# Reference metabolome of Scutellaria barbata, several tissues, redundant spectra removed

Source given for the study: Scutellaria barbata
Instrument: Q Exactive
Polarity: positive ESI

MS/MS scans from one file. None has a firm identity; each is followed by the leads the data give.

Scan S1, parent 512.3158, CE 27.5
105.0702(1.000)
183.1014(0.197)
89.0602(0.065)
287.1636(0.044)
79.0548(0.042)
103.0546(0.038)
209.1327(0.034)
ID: Best ion formula, uncertain: C34H42NO3+.
Fragment ions: 79.0548 = C6H7+; 105.0702 = C8H9+; 183.1014 = C10H15O3+; 287.1636 = C18H23O3+

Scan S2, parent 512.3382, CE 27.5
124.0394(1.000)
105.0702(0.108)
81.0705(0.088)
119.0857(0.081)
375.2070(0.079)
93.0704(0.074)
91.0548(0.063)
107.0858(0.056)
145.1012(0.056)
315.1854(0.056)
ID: Likely formula C31H45NO5 ([M+H]+, ion C31H46NO5+).
Fragment ions: 81.0705 = C6H9+; 91.0548 = C7H7+; 93.0704 = C7H9+; 105.0702 = C8H9+; 107.0858 = C8H11+; 119.0857 = C9H11+; 124.0394 = C6H6NO2+; 145.1012 = C11H13+

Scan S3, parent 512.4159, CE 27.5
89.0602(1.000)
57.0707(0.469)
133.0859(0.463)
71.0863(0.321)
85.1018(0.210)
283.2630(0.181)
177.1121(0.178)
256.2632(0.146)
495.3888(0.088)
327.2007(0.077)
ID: Tentatively Dodecylheptaglycol, CCCCCCCCCCCCOCCOCCOCCOCCOCCOCCOCCO or a related isomer (C26H54O8, [M+NH4]+).
Fragment ions: 57.0707 = C4H9+; 71.0863 = C5H11+; 85.1018 = C6H13+; 89.0602 = C4H9O2+; 133.0859 = C6H13O3+; 177.1121 = C8H17O4+; 256.2632 = C16H34NO+; 327.2007 = C14H31O8+; 495.3888 = C26H55O8+ (NH3 lost)
Possible structures for C26H54O8 [M+NH4]+ (probability): Dodecylheptaglycol, CCCCCCCCCCCCOCCOCCOCCOCCOCCOCCOCCO, p=0.52; not listed, p=0.48

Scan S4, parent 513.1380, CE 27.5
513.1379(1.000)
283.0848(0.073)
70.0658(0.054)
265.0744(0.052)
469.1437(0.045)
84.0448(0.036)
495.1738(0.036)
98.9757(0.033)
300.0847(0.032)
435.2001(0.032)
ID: Likely metal adduct ion.

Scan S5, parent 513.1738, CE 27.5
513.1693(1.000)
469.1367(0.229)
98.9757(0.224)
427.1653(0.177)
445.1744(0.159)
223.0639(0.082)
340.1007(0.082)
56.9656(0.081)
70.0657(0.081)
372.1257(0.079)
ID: By mass alone: 70.0657 C4H8N+. Commonly read as 70.0657 (proline immonium), though other structures fit.

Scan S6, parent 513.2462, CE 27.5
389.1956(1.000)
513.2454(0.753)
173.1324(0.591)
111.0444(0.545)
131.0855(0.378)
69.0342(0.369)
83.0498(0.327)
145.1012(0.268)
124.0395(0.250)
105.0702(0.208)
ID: Best ion formula, uncertain: C27H38NaO8+.
Fragment ions: 69.0342 = C4H5O+; 83.0498 = C5H7O+; 105.0702 = C8H9+; 111.0444 = C6H7O2+; 131.0855 = C10H11+; 145.1012 = C11H13+; 173.1324 = C13H17+; 389.1956 = C22H29O6+; 513.2454 = C27H38NaO8+ (precursor)

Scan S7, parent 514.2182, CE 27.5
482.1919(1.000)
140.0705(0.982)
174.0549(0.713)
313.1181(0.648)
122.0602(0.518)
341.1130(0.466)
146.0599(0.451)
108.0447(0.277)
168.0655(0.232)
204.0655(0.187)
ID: Best ion formula, uncertain: C26H32N3O8+.
Fragment ions: 108.0447 = C6H6NO+; 122.0602 = C7H8NO+; 140.0705 = C7H10NO2+; 146.0599 = C9H8NO+; 168.0655 = C8H10NO3+; 174.0549 = C10H8NO2+; 204.0655 = C11H10NO3+; 313.1181 = C17H17N2O4+; 341.1130 = C18H17N2O5+; 482.1919 = C25H28N3O7+ (CH4O lost)

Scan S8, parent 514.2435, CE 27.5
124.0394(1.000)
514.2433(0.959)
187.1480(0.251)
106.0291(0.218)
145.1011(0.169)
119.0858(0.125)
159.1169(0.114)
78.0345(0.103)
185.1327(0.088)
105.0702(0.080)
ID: Best ion formula, uncertain: C28H36NO8+.
Fragment ions: 78.0345 = C5H4N+; 105.0702 = C8H9+; 106.0291 = C6H4NO+; 119.0858 = C9H11+; 124.0394 = C6H6NO2+; 145.1011 = C11H13+; 159.1169 = C12H15+; 185.1327 = C14H17+; 187.1480 = C14H19+; 514.2433 = C28H36NO8+ (precursor)
Possible structures for C28H35NO8 [M+H]+ (probability): CC(=O)OC1C(O)C2(C)OC3(COC(=O)C3)CC(OC(=O)c3cccnc3)C2(C)C2CCC=C(C)C12C, p=0.14; not listed, p=0.86

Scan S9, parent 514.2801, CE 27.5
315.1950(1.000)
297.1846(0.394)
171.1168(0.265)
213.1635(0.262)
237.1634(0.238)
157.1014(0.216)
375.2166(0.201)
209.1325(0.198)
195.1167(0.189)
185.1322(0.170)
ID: Likely formula C29H36O7 ([M+NH4]+, ion C29H40NO7+).
Fragment ions: 157.1014 = C12H13+; 171.1168 = C13H15+; 185.1322 = C14H17+; 195.1167 = C15H15+; 209.1325 = C16H17+; 213.1635 = C16H21+; 237.1634 = C18H21+; 297.1846 = C20H25O2+; 315.1950 = C20H27O3+; 375.2166 = C22H31O5+

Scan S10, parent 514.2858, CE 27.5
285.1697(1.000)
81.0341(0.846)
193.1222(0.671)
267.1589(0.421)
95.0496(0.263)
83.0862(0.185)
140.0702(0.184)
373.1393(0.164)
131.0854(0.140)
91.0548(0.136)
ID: Likely formula C22H40O12 ([M+NH4]+, ion C22H44NO12+).
Fragment ions: 81.0341 = C5H5O+; 83.0862 = C6H11+; 91.0548 = C7H7+; 95.0496 = C6H7O+; 131.0854 = C10H11+; 193.1222 = C12H17O2+; 267.1589 = C15H23O4+

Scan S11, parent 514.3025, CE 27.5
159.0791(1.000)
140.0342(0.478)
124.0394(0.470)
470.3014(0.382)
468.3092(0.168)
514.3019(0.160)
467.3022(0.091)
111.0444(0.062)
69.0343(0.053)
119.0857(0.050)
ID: By mass alone: 140.0342 C6H6NO3+, 124.0394 C6H6NO2+, 111.0444 C6H7O2+.

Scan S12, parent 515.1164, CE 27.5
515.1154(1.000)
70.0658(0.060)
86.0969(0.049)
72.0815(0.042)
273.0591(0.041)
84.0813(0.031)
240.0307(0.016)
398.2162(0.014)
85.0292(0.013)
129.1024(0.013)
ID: By mass alone: 129.1024 C6H13N2O+, 86.0969 C5H12N+, 84.0813 C5H10N+, 70.0658 C4H8N+. Commonly read as 86.0969 (leucine or isoleucine immonium), 84.0813 (lysine or pipecolate immonium), 70.0658 (proline immonium), though other structures fit.

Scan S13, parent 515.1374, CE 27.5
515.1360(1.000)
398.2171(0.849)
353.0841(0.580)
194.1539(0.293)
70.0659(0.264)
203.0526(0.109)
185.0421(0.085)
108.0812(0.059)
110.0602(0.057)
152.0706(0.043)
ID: Losses from the precursor: C6H10O5 to 353.0841. By mass alone: 152.0706 C8H10NO2+, 110.0602 C6H8NO+, 108.0812 C7H10N+.

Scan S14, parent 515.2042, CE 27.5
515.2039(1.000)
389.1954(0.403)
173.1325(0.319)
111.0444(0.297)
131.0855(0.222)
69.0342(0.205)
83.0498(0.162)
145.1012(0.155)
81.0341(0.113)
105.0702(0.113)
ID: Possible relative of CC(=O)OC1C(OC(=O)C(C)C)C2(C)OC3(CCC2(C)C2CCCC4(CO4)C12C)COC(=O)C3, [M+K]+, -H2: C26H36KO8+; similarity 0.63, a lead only. Ranked ion formulas (unconfirmed): C24H36O10P+ (score 0.68, explains 90%); C29H32NaO7+ (score 0.18, explains 90%). The first would be C24H35O10P as [M+H]+. Under C24H36O10P+: fragments: 173.1325 C13H17+, 145.1012 C11H13+, 131.0855 C10H11+, 111.0444 C6H7O2+, 105.0702 C8H9+, 83.0498 C5H7O+, 81.0341 C5H5O+, 69.0342 C4H5O+.

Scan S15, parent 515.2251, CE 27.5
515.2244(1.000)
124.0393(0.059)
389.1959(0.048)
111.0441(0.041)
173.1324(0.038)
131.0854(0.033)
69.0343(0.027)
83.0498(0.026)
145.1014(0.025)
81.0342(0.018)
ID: Likely formula C26H36O9 ([M+Na]+, ion C26H36NaO9+).
Fragment ions: 69.0343 = C4H5O+; 81.0342 = C5H5O+; 83.0498 = C5H7O+; 111.0441 = C6H7O2+; 131.0854 = C10H11+; 145.1014 = C11H13+; 173.1324 = C13H17+; 389.1959 = C22H29O6+; 515.2244 = C26H36NaO9+ (precursor)
Possible structures for C26H36O9 [M+Na]+ (probability): 3-epi-caryoptin, CC(=O)OCC12C(OC(C)=O)CC(C)C(C)(C3CC4C=COC4O3)C1CCC(OC(C)=O)C21CO1, p=0.20; CC(=O)OCC12C=CC(C)C(C)(C3CC4C(OC(C)=O)COC4O3)C1CCC(OC(C)=O)C21CO1, p=0.06; not listed, p=0.74

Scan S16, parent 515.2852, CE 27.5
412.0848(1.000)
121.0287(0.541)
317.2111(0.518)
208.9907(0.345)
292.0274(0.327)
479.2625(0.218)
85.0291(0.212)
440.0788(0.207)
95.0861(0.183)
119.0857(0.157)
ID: Best ion formula, uncertain: C26H43O10+.

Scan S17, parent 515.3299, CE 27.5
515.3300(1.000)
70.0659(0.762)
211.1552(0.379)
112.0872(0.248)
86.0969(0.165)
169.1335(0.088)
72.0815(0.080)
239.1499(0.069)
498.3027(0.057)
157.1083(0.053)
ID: By mass alone: 169.1335 C9H17N2O+, 157.1083 C6H13N4O+, 112.0872 C5H10N3+, 86.0969 C5H12N+. Commonly read as 86.0969 (leucine or isoleucine immonium), though other structures fit.

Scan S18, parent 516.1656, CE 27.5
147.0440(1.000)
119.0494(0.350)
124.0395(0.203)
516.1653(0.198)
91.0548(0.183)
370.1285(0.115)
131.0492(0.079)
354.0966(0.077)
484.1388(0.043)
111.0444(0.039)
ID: Best ion formula, uncertain: C29H26NO8+.
Fragment ions: 91.0548 = C7H7+; 119.0494 = C8H7O+; 124.0395 = C6H6NO2+; 131.0492 = C9H7O+; 147.0440 = C9H7O2+; 354.0966 = C19H16NO6+; 370.1285 = C20H20NO6+; 484.1388 = C28H22NO7+ (CH4O lost); 516.1653 = C29H26NO8+ (precursor)

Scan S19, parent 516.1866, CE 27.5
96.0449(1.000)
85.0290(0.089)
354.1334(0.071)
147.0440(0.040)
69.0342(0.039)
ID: Ranked ion formulas (unconfirmed): C26H30NO10+ (score 0.90, explains 83%). Under C26H30NO10+: main product ions: 354.1334 C20H20NO5+, 147.0440 C9H7O2+, 96.0449 C5H6NO+, 85.0290 C4H5O2+.

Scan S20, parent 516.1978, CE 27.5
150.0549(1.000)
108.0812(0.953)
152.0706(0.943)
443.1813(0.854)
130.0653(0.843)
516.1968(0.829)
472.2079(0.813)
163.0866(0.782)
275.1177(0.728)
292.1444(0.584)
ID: Likely formula C25H29N3O9 ([M+H]+, ion C25H30N3O9+).
Fragment ions: 108.0812 = C7H10N+; 130.0653 = C9H8N+; 150.0549 = C8H8NO2+; 152.0706 = C8H10NO2+; 163.0866 = C9H11N2O+; 275.1177 = C18H15N2O+; 292.1444 = C18H18N3O+; 443.1813 = C23H27N2O7+ (C2H3NO2 lost); 472.2079 = C24H30N3O7+ (CO2 lost); 516.1968 = C25H30N3O9+ (precursor)
Possible structures for C25H29N3O9 [M+H]+ (probability): Cc1ncc(COC2OC(CO)C(O)C(O)C2O)c(C2NC(C(=O)O)Cc3c2[nH]c2ccccc32)c1O (in silico), p=0.21; not listed, p=0.79

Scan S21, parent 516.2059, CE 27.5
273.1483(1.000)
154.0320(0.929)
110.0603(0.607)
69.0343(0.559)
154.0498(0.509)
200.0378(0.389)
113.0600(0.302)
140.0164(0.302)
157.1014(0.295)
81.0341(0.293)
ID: Ranked ion formulas (unconfirmed): C27H34NO7S+ (score 0.56, explains 89%). The first would be C27H33NO7S as [M+H]+. Under C27H34NO7S+: peaks explained: 273.1483 C17H21O3+, 200.0378 C8H10NO3S+, 157.1014 C12H13+, 154.0498 C7H8NO3+, 154.0320 C7H8NOS+, 140.0164 C6H6NOS+, 113.0600 C6H9O2+, 110.0603 C6H8NO+, 81.0341 C5H5O+, 69.0343 C4H5O+.

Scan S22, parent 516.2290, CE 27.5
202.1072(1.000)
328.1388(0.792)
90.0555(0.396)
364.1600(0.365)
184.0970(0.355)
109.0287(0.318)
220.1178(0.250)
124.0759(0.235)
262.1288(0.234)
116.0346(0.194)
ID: Likely formula C20H37NO14 ([M+H]+, ion C20H38NO14+).
Fragment ions: 90.0555 = C3H8NO2+; 109.0287 = C6H5O2+; 116.0346 = C4H6NO3+; 124.0759 = C7H10NO+; 184.0970 = C9H14NO3+; 202.1072 = C9H16NO4+; 220.1178 = C9H18NO5+; 262.1288 = C11H20NO6+; 364.1600 = C15H26NO9+

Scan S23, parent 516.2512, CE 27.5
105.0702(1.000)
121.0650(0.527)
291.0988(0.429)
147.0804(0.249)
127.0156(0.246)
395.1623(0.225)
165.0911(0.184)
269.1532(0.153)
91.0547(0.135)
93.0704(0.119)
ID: Ranked ion formulas (unconfirmed): C28H39NO6P+ (score 0.39, explains 100%). By mass alone: 121.0650 C8H9O+, 105.0702 C8H9+, 93.0704 C7H9+, 91.0547 C7H7+.

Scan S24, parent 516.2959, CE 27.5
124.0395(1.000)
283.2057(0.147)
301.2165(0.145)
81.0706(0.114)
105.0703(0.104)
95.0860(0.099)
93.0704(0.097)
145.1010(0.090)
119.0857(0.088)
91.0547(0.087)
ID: Likely formula C29H41NO7 ([M+H]+, ion C29H42NO7+).
Fragment ions: 81.0706 = C6H9+; 91.0547 = C7H7+; 93.0704 = C7H9+; 95.0860 = C7H11+; 105.0703 = C8H9+; 119.0857 = C9H11+; 124.0395 = C6H6NO2+; 145.1010 = C11H13+; 283.2057 = C20H27O+; 301.2165 = C20H29O2+

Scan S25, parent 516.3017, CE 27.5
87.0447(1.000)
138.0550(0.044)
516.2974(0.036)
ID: Best ion formula, uncertain: C22H46NO12+.
Fragment ions: 87.0447 = C4H7O2+; 138.0550 = C7H8NO2+; 516.2974 = C22H46NO12+ (precursor)

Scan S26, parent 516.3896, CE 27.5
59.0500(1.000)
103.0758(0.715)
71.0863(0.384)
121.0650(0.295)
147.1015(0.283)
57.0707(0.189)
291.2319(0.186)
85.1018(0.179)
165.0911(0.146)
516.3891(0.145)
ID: Best ion formula, uncertain: C28H54NO7+. The call may need more than this one scan.
Fragment ions: 57.0707 = C4H9+; 59.0500 = C3H7O+; 71.0863 = C5H11+; 85.1018 = C6H13+; 103.0758 = C5H11O2+; 121.0650 = C8H9O+; 147.1015 = C7H15O3+; 165.0911 = C10H13O2+; 516.3891 = C28H54NO7+ (precursor)

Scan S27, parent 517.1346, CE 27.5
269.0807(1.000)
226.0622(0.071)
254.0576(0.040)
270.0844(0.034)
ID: [M+H]+ of C25H24O12; probably 6'-Malonyl Ononin, COc1ccc(-c2coc3cc(OC4OC(COC(=O)CC(=O)O)C(O)C(O)C4O)ccc3c2=O)cc1 or a near isomer. Likely class: Isoflavonoids.
Fragment ions: 269.0807 = C16H13O4+
Possible structures for C25H24O12 [M+H]+ (probability): 6'-Malonyl Ononin, COc1ccc(-c2coc3cc(OC4OC(COC(=O)CC(=O)O)C(O)C(O)C4O)ccc3c2=O)cc1, p=0.80; COc1ccc(-c2coc3cc(OC4OC(CO)C(O)C(O)C4OC(=O)CC(=O)O)ccc3c2=O)cc1, p=0.08; not listed, p=0.12

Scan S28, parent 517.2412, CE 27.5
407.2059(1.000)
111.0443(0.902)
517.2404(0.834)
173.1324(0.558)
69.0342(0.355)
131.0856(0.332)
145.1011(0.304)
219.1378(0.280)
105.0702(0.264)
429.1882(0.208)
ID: Best ion formula, uncertain: C26H38NaO9+.
Fragment ions: 69.0342 = C4H5O+; 105.0702 = C8H9+; 111.0443 = C6H7O2+; 131.0856 = C10H11+; 145.1011 = C11H13+; 173.1324 = C13H17+; 219.1378 = C14H19O2+; 429.1882 = C22H30NaO7+ (C4H8O2 lost); 517.2404 = C26H38NaO9+ (precursor)
Possible structures for C26H38O9 [M+Na]+ (probability): 3-epi-14,15-dihydrocaryoptin, CC(=O)OCC12C(OC(C)=O)CC(C)C(C)(C3CC4CCOC4O3)C1CCC(OC(C)=O)C21CO1, p=0.29; not listed, p=0.71

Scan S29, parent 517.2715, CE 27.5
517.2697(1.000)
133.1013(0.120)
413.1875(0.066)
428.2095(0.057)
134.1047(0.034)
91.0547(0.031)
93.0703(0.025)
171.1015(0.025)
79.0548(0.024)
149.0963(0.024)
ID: By mass alone: 171.1015 C9H15O3+, 149.0963 C10H13O+, 133.1013 C10H13+, 93.0703 C7H9+, 91.0547 C7H7+, 79.0548 C6H7+. Commonly read as 91.0547 (benzyl or tropylium), though other structures fit.

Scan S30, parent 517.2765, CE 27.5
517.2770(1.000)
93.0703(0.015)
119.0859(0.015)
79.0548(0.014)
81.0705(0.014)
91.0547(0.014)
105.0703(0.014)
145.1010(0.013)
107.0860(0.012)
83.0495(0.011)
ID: Best ion formula, uncertain: C27H42NaO8+.
Fragment ions: 79.0548 = C6H7+; 81.0705 = C6H9+; 83.0495 = C5H7O+; 91.0547 = C7H7+; 93.0703 = C7H9+; 105.0703 = C8H9+; 107.0860 = C8H11+; 119.0859 = C9H11+; 145.1010 = C11H13+; 517.2770 = C27H42NaO8+ (precursor)
